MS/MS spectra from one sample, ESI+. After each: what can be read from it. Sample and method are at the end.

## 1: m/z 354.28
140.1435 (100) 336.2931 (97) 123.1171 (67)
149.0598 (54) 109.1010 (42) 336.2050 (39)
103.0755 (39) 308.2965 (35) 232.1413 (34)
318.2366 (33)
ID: By mass alone: 140.1435 C9H18N+, 123.1171 C9H15+, 109.1010 C8H13+, 103.0755 C5H11O2+. tR 13.5 min.

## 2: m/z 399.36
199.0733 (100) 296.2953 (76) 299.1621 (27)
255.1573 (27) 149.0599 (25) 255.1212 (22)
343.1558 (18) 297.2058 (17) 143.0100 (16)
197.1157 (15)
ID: Not annotated. tR 16.0 min.

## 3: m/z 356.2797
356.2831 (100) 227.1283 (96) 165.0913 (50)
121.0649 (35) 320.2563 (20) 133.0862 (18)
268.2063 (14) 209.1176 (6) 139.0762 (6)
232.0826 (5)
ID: By mass alone: 139.0762 C8H11O2+, 133.0862 C6H13O3+, 121.0649 C8H9O+. Often a marker: 133.0862 (polyethylene glycol unit); isomers are possible. tR 14.1 min.

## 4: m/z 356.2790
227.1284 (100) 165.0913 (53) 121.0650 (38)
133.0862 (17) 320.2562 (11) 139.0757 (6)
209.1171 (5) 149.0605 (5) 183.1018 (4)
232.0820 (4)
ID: By mass alone: 133.0862 C6H13O3+, 121.0650 C8H9O+. Often a marker: 133.0862 (polyethylene glycol unit); isomers are possible. tR 13.0 min.

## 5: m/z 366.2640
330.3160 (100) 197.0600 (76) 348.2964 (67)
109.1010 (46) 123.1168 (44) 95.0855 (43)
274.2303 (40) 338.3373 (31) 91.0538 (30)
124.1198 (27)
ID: By mass alone: 123.1168 C9H15+, 109.1010 C8H13+, 95.0855 C7H11+, 91.0538 C7H7+. Often a marker: 91.0538 (benzyl or tropylium); isomers are possible. tR 16.3 min.

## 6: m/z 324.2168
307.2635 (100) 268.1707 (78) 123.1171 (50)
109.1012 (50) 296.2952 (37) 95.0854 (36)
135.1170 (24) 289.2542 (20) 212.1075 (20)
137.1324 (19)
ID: By mass alone: 137.1324 C10H17+, 135.1170 C10H15+, 123.1171 C9H15+, 109.1012 C8H13+, 95.0854 C7H11+. tR 13.8 min.

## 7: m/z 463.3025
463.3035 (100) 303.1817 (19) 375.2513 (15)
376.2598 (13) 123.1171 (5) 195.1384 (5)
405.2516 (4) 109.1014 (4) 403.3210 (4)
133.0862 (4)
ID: By mass alone: 133.0862 C6H13O3+, 123.1171 C9H15+, 109.1014 C8H13+. Often a marker: 133.0862 (polyethylene glycol unit); isomers are possible. tR 15.8 min.

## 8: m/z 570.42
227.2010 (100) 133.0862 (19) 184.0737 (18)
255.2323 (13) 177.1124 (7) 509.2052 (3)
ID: By mass alone: 133.0862 C6H13O3+. Often a marker: 133.0862 (polyethylene glycol unit); isomers are possible. tR 15.3 min.

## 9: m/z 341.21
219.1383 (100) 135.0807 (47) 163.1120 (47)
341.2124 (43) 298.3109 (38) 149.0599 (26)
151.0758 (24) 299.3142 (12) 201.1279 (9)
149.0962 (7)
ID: By mass alone: 163.1120 C11H15O+, 135.0807 C9H11O+. tR 16.5 min.

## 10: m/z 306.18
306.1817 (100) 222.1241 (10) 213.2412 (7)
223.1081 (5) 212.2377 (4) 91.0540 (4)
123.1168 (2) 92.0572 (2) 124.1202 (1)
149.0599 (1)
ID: By mass alone: 123.1168 C9H15+, 91.0540 C7H7+. Often a marker: 91.0540 (benzyl or tropylium); isomers are possible. tR 14.4 min.

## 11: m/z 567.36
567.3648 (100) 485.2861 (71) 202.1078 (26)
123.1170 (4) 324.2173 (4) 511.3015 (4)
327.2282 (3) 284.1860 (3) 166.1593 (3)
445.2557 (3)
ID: By mass alone: 123.1170 C9H15+. tR 13.5 min.

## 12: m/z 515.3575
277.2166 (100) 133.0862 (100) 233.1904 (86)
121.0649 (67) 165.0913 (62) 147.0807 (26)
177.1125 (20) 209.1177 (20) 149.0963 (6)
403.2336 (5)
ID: By mass alone: 149.0963 C10H13O+, 133.0862 C6H13O3+, 121.0649 C8H9O+. Often a marker: 133.0862 (polyethylene glycol unit); isomers are possible. tR 13.7 min.

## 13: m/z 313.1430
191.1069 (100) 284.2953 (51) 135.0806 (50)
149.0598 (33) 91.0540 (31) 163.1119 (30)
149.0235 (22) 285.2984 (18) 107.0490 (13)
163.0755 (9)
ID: By mass alone: 163.1119 C11H15O+, 135.0806 C9H11O+, 91.0540 C7H7+. Often a marker: 91.0540 (benzyl or tropylium); isomers are possible. tR 12.6 min.

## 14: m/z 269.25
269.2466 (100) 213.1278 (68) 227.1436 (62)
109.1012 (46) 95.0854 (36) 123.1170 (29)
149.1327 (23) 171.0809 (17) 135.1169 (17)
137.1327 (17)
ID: No confident match or formula. tR 16.4 min.

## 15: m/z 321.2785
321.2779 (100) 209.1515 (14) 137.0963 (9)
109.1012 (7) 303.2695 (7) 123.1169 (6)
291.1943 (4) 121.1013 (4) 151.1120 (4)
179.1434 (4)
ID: By mass alone: 151.1120 C10H15O+, 137.0963 C9H13O+, 123.1169 C9H15+, 121.1013 C9H13+, 109.1012 C8H13+. tR 15.6 min.

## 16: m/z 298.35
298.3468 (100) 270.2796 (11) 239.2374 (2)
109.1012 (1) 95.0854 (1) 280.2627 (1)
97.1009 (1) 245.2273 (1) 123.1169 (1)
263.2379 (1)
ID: By mass alone: 97.1009 C7H13+, 95.0854 C7H11+. tR 15.4 min.

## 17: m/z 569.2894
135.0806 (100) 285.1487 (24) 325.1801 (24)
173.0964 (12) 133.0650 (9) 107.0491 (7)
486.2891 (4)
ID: By mass alone: 135.0806 C9H11O+. tR 12.1 min.

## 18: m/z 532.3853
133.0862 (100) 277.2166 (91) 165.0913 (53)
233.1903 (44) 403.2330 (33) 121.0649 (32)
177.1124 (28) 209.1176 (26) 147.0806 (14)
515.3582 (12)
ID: By mass alone: 133.0862 C6H13O3+, 121.0649 C8H9O+. Often a marker: 133.0862 (polyethylene glycol unit); isomers are possible. tR 13.2 min.

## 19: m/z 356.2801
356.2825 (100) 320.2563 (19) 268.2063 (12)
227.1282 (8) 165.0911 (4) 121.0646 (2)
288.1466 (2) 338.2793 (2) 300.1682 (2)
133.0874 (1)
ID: Unknown. tR 15.1 min.

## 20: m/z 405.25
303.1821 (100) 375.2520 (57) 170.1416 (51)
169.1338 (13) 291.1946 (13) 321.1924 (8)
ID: By mass alone: 169.1338 C9H17N2O+. tR 12.3 min.

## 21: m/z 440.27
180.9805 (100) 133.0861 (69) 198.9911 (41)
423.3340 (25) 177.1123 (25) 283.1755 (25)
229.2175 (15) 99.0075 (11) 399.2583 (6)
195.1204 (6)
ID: By mass alone: 133.0861 C6H13O3+, 99.0075 C4H3O3+. Often a marker: 133.0861 (polyethylene glycol unit); isomers are possible. tR 13.0 min.

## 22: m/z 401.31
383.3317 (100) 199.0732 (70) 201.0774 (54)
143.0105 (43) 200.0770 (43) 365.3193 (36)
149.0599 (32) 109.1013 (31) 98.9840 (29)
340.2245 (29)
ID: By mass alone: 109.1013 C8H13+. tR 14.1 min.

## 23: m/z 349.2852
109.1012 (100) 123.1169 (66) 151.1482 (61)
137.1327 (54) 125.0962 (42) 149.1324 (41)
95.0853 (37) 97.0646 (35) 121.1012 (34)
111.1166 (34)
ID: By mass alone: 151.1482 C11H19+, 149.1324 C11H17+, 137.1327 C10H17+, 123.1169 C9H15+, 121.1012 C9H13+, 111.1166 C8H15+, 109.1012 C8H13+, 95.0853 C7H11+. tR 16.8 min.

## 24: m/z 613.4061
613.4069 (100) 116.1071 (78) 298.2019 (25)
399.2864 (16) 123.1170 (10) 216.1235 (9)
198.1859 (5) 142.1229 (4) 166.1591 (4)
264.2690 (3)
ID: By mass alone: 142.1229 C8H16NO+, 123.1170 C9H15+, 116.1071 C6H14NO+. tR 16.2 min.

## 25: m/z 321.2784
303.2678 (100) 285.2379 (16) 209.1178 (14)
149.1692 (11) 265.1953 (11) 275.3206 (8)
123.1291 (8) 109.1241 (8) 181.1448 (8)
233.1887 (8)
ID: No confident match or formula. tR 14.7 min.

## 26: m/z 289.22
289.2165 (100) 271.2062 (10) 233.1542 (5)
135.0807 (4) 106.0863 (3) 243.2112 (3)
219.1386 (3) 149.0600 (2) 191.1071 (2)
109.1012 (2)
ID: By mass alone: 106.0863 C4H12NO2+. tR 16.3 min.

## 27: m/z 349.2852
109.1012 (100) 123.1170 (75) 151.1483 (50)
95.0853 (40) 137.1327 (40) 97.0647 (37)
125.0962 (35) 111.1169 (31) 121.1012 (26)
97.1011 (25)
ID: By mass alone: 151.1483 C11H19+, 137.1327 C10H17+, 125.0962 C8H13O+, 123.1170 C9H15+, 121.1012 C9H13+, 111.1169 C8H15+, 109.1012 C8H13+, 97.1011 C7H13+, 95.0853 C7H11+. tR 15.7 min.

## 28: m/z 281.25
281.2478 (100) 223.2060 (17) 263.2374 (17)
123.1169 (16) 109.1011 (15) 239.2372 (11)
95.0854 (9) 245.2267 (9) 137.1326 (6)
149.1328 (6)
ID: No confident match or formula. tR 15.0 min.

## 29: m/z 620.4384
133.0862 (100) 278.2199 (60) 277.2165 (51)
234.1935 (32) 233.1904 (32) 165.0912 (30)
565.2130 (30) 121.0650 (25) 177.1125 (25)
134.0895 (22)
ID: By mass alone: 133.0862 C6H13O3+, 121.0650 C8H9O+. Often a marker: 133.0862 (polyethylene glycol unit); isomers are possible. tR 12.8 min.

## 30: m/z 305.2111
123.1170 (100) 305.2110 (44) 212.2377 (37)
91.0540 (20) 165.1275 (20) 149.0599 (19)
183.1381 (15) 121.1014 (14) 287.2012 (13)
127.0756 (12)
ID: By mass alone: 127.0756 C7H11O2+, 123.1170 C9H15+, 121.1014 C9H13+, 91.0540 C7H7+. Often a marker: 91.0540 (benzyl or tropylium); isomers are possible. tR 14.9 min.

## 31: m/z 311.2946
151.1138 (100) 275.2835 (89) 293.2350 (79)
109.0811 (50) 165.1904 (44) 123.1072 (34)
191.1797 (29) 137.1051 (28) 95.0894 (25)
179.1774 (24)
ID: No confident match or formula. tR 15.9 min.

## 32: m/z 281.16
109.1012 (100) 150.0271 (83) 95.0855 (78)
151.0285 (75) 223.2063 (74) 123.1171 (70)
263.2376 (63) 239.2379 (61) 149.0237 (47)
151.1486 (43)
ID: Not annotated. tR 13.9 min.

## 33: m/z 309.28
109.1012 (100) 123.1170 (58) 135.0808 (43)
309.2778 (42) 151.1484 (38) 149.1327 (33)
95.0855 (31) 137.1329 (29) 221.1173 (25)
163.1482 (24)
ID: By mass alone: 163.1482 C12H19+, 151.1484 C11H19+, 149.1327 C11H17+, 137.1329 C10H17+, 123.1170 C9H15+, 109.1012 C8H13+, 95.0855 C7H11+. tR 12.4 min.

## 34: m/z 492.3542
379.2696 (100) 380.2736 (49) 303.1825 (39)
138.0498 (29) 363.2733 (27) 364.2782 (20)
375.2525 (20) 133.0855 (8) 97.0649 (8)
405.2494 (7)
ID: By mass alone: 97.0649 C6H9O+. tR 15.9 min.

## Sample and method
Organism or sample type: Homo sapiens
MS platform: LTQ Orbitrap Velos
This injection: method: lipidomics, positive mode, HSS T3 column, LTQ Orbitrap Velos; material: primary human microvascular endothelial cells; time: 36 h; extract: MPLEx chloroform phase (lipids); treatment: mock infection
Data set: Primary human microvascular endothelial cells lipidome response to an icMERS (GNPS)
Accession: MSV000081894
